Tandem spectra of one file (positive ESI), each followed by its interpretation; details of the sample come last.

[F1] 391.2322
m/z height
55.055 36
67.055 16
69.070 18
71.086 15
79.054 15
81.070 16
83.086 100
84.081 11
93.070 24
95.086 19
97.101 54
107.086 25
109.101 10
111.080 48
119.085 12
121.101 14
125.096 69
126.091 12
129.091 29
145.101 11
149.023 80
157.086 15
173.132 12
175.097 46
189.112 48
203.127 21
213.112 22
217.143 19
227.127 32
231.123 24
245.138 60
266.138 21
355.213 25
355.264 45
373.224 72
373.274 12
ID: Precursor loses H2O to 373.224, 2 H2O to 355.213. Fragments with one fitting formula: 173.132 C13H17+, 145.101 C11H13+, 119.085 C9H11+, 109.101 C8H13+, 107.086 C8H11+, 97.101 C7H13+, 95.086 C7H11+, 93.070 C7H9+, 84.081 C5H10N+, 83.086 C6H11+, 81.070 C6H9+, 79.054 C6H7+, 71.086 C5H11+, 69.070 C5H9+, 67.055 C5H7+, 55.055 C4H7+. Tentative formulas, best first: C20H31N4O4+ (95% of fragment height). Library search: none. tR 215 s.

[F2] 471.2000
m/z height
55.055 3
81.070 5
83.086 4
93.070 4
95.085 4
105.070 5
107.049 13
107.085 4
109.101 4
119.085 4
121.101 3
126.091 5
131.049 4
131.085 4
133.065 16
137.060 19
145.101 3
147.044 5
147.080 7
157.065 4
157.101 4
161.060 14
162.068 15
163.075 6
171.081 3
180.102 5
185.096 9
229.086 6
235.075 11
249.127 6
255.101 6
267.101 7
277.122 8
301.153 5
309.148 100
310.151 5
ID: Ion formula probably C26H31O8+. Confidence 0.75. tR 214 s.
Assigned peaks: 81.070 = C6H9+; 83.086 = C6H11+; 93.070 = C7H9+; 105.070 = C8H9+; 107.049 = C7H7O+; 119.085 = C9H11+; 131.085 = C10H11+; 133.065 = C9H9O+; 137.060 = C8H9O2+; 147.044 = C9H7O2+; 147.080 = C10H11O+; 157.065 = C11H9O+; 161.060 = C10H9O2+; 162.068 = C10H10O2+•; 163.075 = C10H11O2+; 185.096 = C13H13O+; 229.086 = C14H13O3+; 235.075 = C16H11O2+; 249.127 = C18H17O+; 255.101 = C16H15O3+; 267.101 = C17H15O3+; 277.122 = C19H17O2+ (C7H14O6 lost); 309.148 = C20H21O3+ (C6H10O5 lost)

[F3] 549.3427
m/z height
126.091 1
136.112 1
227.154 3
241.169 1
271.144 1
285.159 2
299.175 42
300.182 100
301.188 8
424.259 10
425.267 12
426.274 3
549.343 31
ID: Ion formula probably C32H45N4O4+. This ion alone may not settle the call. Confidence 0.58. tR 222 s.
Assigned peaks: 299.175 = C18H23N2O2+; 300.182 = C18H24N2O2+•; 424.259 = C25H34N3O3+ (C7H11NO lost); 425.267 = C27H37O4+ (C5H8N4 lost); 549.343 = C32H45N4O4+ precursor

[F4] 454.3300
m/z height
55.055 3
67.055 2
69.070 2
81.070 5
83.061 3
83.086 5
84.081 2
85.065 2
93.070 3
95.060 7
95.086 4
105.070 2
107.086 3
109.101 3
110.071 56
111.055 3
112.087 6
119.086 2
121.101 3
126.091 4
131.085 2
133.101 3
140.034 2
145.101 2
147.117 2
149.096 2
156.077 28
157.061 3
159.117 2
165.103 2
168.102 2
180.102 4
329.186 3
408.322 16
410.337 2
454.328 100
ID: Ion formula probably C27H45NNaO3+. This ion alone may not settle the call. Confidence 0.65. tR 220 s.
Assigned peaks: 55.055 = C4H7+; 69.070 = C5H9+; 81.070 = C6H9+; 83.086 = C6H11+; 93.070 = C7H9+; 95.086 = C7H11+; 107.086 = C8H11+; 109.101 = C8H13+; 119.086 = C9H11+; 126.091 = C7H12NO+; 145.101 = C11H13+; 180.102 = C10H14NO2+; 408.322 = C26H43NNaO+ (CH2O2 lost); 454.328 = C27H45NNaO3+ precursor

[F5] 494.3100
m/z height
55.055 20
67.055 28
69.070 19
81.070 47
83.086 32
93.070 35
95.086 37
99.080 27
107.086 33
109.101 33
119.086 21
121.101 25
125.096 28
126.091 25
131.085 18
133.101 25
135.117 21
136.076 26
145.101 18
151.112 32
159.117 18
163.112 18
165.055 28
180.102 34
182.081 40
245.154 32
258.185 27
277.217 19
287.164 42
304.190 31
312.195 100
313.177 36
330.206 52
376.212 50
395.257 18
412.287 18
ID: C27H44NO7+; most likely C27H43NO7 as [M+H]+. No structure assigned. A better scan would help confirm this. Confidence 0.79. tR 217 s.
Assigned peaks: 55.055 = C4H7+; 67.055 = C5H7+; 69.070 = C5H9+; 81.070 = C6H9+; 83.086 = C6H11+; 93.070 = C7H9+; 95.086 = C7H11+; 99.080 = C6H11O+; 107.086 = C8H11+; 109.101 = C8H13+; 119.086 = C9H11+; 125.096 = C8H13O+; 126.091 = C7H12NO+; 131.085 = C10H11+; 136.076 = C8H10NO+; 145.101 = C11H13+; 151.112 = C10H15O+; 159.117 = C12H15+; 163.112 = C11H15O+; 165.055 = C9H9O3+; 180.102 = C10H14NO2+; 182.081 = C9H12NO3+; 245.154 = C16H21O2+; 258.185 = C17H24NO+; 277.217 = C18H29O2+; 287.164 = C18H23O3+; 304.190 = C18H26NO3+ (C9H18O4 lost); 312.195 = C17H28O5+•; 330.206 = C20H28NO3+ (C7H16O4 lost); 376.212 = C21H30NO5+ (C6H14O2 lost); 395.257 = C26H35O3+ (CH9NO4 lost); 412.287 = C26H38NO3+ (CH6O4 lost)

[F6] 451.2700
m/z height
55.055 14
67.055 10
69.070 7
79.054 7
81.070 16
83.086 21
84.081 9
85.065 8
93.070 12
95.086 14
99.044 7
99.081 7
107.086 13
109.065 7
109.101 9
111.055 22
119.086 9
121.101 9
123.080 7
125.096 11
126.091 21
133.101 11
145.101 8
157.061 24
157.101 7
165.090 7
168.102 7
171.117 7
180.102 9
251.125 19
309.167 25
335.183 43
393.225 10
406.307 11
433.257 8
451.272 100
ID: Fragments with one fitting formula: 171.117 C13H15+, 157.101 C12H13+, 145.101 C11H13+, 119.086 C9H11+, 111.055 C5H7N2O+, 109.101 C8H13+, 107.086 C8H11+, 95.086 C7H11+, 93.070 C7H9+, 84.081 C5H10N+, 83.086 C6H11+, 81.070 C6H9+, 79.054 C6H7+, 69.070 C5H9+, 67.055 C5H7+, 55.055 C4H7+. No confident formula. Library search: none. tR 219 s.

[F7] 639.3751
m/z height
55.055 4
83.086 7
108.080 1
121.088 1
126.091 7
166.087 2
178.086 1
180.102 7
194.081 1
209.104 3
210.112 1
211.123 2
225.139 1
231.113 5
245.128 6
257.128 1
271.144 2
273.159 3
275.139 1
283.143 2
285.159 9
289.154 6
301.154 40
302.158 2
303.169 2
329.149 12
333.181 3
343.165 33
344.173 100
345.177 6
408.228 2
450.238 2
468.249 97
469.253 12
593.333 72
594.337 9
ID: Ion formula probably C35H51N4O7+. Class: Tetrapyrroles and derivatives. Confidence 0.77. tR 215 s.
Assigned peaks: 55.055 = C4H7+; 83.086 = C6H11+; 126.091 = C7H12NO+; 180.102 = C10H14NO2+; 231.113 = C13H15N2O2+; 245.128 = C14H17N2O2+; 285.159 = C17H21N2O2+; 289.154 = C16H21N2O3+; 301.154 = C17H21N2O3+; 329.149 = C18H21N2O4+; 343.165 = C19H23N2O4+; 468.249 = C26H34N3O5+ (C9H17NO2 lost); 593.333 = C33H45N4O6+ (C2H6O lost)

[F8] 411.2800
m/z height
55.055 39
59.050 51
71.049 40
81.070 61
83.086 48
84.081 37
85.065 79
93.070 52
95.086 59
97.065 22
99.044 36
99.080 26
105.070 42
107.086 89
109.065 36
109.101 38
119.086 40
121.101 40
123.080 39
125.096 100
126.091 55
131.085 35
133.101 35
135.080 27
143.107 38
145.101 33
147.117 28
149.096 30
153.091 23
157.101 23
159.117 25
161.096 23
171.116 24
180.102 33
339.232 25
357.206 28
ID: Fragments with one fitting formula: 159.117 C12H15+, 157.101 C12H13+, 147.117 C11H15+, 145.101 C11H13+, 131.085 C10H11+, 119.086 C9H11+, 109.101 C8H13+, 107.086 C8H11+, 105.070 C8H9+, 95.086 C7H11+, 93.070 C7H9+, 84.081 C5H10N+, 83.086 C6H11+, 81.070 C6H9+, 59.050 C3H7O+, 55.055 C4H7+. No confident formula. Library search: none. tR 216 s.

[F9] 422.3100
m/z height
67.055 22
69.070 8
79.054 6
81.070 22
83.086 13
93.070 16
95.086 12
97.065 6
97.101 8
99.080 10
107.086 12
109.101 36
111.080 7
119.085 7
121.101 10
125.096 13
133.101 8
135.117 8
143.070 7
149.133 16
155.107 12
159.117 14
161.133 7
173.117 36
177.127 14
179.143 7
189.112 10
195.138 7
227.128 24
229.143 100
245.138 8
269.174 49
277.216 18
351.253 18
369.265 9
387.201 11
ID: Probably MG 18:1;O3, C21H40O7, as [M+NH4]+. Confidence 0.73. tR 214 s.
Assigned peaks: 67.055 = C5H7+; 69.070 = C5H9+; 79.054 = C6H7+; 81.070 = C6H9+; 83.086 = C6H11+; 93.070 = C7H9+; 95.086 = C7H11+; 97.065 = C6H9O+; 97.101 = C7H13+; 99.080 = C6H11O+; 107.086 = C8H11+; 109.101 = C8H13+; 111.080 = C7H11O+; 119.085 = C9H11+; 125.096 = C8H13O+; 143.070 = C7H11O3+; 149.133 = C11H17+; 155.107 = C9H15O2+; 159.117 = C12H15+; 161.133 = C12H17+; 173.117 = C9H17O3+; 177.127 = C12H17O+; 179.143 = C12H19O+; 189.112 = C9H17O4+; 195.138 = C12H19O2+; 227.128 = C12H19O4+ (C9H25NO3 lost); 229.143 = C12H21O4+ (C9H23NO3 lost); 277.216 = C18H29O2+ (C3H15NO5 lost); 351.253 = C21H35O4+ (H9NO3 lost); 369.265 = C21H37O5+ (2 H2O + NH3 lost)

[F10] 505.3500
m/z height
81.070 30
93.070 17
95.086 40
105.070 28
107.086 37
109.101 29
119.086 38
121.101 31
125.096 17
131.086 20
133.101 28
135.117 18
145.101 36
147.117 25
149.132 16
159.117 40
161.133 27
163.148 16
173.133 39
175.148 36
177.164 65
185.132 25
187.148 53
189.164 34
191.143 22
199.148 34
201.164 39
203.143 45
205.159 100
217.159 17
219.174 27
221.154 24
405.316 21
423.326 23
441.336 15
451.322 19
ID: [M+H]+ of C30H48O6; a weak lead is Arjungenin, CC1(C)CCC2(C(=O)O)CCC3(C)C(=CCC4C5(C)CC(O)C(O)C(C)(CO)C5CCC43C)C2C1O or something close to it. Class: Prenol lipids. Confidence 0.58. tR 222 s.
Assigned peaks: 81.070 = C6H9+; 93.070 = C7H9+; 95.086 = C7H11+; 105.070 = C8H9+; 107.086 = C8H11+; 109.101 = C8H13+; 119.086 = C9H11+; 125.096 = C8H13O+; 131.086 = C10H11+; 145.101 = C11H13+; 147.117 = C11H15+; 149.132 = C11H17+; 159.117 = C12H15+; 161.133 = C12H17+; 163.148 = C12H19+; 173.133 = C13H17+; 175.148 = C13H19+; 177.164 = C13H21+; 185.132 = C14H17+; 187.148 = C14H19+; 189.164 = C14H21+; 191.143 = C13H19O+; 199.148 = C15H19+; 201.164 = C15H21+; 203.143 = C14H19O+; 205.159 = C14H21O+; 217.159 = C15H21O+; 219.174 = C15H23O+; 221.154 = C14H21O2+; 405.316 = C29H41O+ (CH8O5 lost); 423.326 = C29H43O2+ (CH6O4 lost); 441.336 = C29H45O3+ (CH2O2 + H2O lost); 451.322 = C30H43O3+ (3 H2O lost)
Chance of each structure for C30H48O6 [M+H]+: 15% Myrianthic acid, CC1CCC2(C(=O)O)CCC3(C)C(=CCC4C5(C)CC(O)C(O)C(C)(CO)C5CCC43C)C2C1(C)O; 10% Arjungenin, CC1(C)CCC2(C(=O)O)CCC3(C)C(=CCC4C5(C)CC(O)C(O)C(C)(CO)C5CCC43C)C2C1O; 4% 1,2,3,19-Tetrahydroxyurs-12-en-28-oic acid, CC1CCC2(C(=O)O)CCC3(C)C(=CCC4C5(C)C(O)C(O)C(O)C(C)(C)C5CCC43C)C2C1(C)O; 71% other

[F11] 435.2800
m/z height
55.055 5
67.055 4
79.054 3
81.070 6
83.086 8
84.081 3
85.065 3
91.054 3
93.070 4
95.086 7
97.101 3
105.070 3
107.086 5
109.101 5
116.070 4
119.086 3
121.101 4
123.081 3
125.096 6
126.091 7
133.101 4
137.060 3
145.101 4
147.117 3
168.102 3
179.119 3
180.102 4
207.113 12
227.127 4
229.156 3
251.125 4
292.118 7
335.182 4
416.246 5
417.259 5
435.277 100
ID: Fragments with one fitting formula: 147.117 C11H15+, 145.101 C11H13+, 119.086 C9H11+, 116.070 C5H10NO2+, 109.101 C8H13+, 107.086 C8H11+, 105.070 C8H9+, 97.101 C7H13+, 95.086 C7H11+, 93.070 C7H9+, 91.054 C7H7+, 84.081 C5H10N+, 83.086 C6H11+, 81.070 C6H9+, 79.054 C6H7+, 67.055 C5H7+, 55.055 C4H7+. No confident formula. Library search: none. tR 215 s.

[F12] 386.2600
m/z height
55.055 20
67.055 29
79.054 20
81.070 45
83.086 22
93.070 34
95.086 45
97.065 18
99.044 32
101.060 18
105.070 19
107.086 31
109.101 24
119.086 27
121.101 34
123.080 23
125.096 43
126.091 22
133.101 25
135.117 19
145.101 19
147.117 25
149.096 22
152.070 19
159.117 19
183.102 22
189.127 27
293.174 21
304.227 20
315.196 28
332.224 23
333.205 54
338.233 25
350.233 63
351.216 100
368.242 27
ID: Fragments with one fitting formula: 159.117 C12H15+, 147.117 C11H15+, 145.101 C11H13+, 119.086 C9H11+, 109.101 C8H13+, 107.086 C8H11+, 105.070 C8H9+, 95.086 C7H11+, 93.070 C7H9+, 83.086 C6H11+, 81.070 C6H9+, 79.054 C6H7+, 67.055 C5H7+, 55.055 C4H7+. No confident formula. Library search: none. tR 220 s.

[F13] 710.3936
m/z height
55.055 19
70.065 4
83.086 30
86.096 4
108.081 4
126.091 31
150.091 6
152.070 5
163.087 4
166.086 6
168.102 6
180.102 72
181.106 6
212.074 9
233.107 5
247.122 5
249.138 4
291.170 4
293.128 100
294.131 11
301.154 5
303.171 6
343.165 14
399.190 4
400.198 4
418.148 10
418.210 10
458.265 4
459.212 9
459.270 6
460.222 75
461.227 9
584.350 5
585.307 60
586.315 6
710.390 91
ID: Fragments with one fitting formula: 83.086 C6H11+, 55.055 C4H7+. No confident formula. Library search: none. tR 220 s.

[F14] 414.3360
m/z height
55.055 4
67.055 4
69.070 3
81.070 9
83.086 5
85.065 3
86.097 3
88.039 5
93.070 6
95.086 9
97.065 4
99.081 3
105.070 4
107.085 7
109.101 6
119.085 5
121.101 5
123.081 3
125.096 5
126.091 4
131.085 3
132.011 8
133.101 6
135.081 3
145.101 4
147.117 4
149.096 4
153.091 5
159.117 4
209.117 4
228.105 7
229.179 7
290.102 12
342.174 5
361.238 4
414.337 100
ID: Ion formula probably C27H44NO2+. Confidence 0.84. tR 218 s.
Assigned peaks: 55.055 = C4H7+; 67.055 = C5H7+; 69.070 = C5H9+; 81.070 = C6H9+; 83.086 = C6H11+; 85.065 = C5H9O+; 86.097 = C5H12N+; 88.039 = C3H6NO2+; 93.070 = C7H9+; 95.086 = C7H11+; 97.065 = C6H9O+; 99.081 = C6H11O+; 105.070 = C8H9+; 107.085 = C8H11+; 109.101 = C8H13+; 119.085 = C9H11+; 123.081 = C8H11O+; 125.096 = C8H13O+; 126.091 = C7H12NO+; 131.085 = C10H11+; 135.081 = C9H11O+; 145.101 = C11H13+; 147.117 = C11H15+; 149.096 = C10H13O+; 153.091 = C9H13O2+; 159.117 = C12H15+; 414.337 = C27H44NO2+ precursor

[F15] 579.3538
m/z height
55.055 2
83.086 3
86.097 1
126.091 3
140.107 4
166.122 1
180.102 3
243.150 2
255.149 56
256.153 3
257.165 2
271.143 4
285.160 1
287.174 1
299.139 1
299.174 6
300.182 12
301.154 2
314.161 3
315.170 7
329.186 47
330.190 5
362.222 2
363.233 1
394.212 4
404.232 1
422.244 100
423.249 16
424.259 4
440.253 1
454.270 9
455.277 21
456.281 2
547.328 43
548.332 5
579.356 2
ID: Ion formula probably C33H47N4O5+. A better scan would help confirm this. Confidence 0.81. tR 223 s.
Assigned peaks: 255.149 = C16H19N2O+; 299.174 = C18H23N2O2+; 300.182 = C15H26NO5+; 315.170 = C18H23N2O3+; 329.186 = C19H25N2O3+; 422.244 = C25H32N3O3+ (C8H15NO2 lost); 424.259 = C25H34N3O3+ (C8H13NO2 lost); 454.270 = C26H36N3O4+ (C7H11NO lost); 455.277 = C28H39O5+ (C5H8N4 lost); 547.328 = C32H43N4O4+ (CH4O lost); 579.356 = C33H47N4O5+ precursor

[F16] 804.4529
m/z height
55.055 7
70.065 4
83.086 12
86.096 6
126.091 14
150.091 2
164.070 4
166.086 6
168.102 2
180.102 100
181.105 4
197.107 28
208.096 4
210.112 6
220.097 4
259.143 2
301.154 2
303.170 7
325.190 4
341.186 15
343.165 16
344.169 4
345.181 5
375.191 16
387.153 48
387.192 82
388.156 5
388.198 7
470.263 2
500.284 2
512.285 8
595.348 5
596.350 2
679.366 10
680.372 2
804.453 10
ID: Fragments with one fitting formula: 86.096 C5H12N+, 83.086 C6H11+, 55.055 C4H7+. No confident formula. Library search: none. tR 219 s.

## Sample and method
Species: Homo sapiens
Instrument: Q Exactive
Sample metadata: clinical group: healthy; material: feces; extract: ethanol-water (9:1); method: C18 positive ESI, Q Exactive
Dataset: Amerindians UrbanizationGradient
Tags: feces, urine, skin, urban
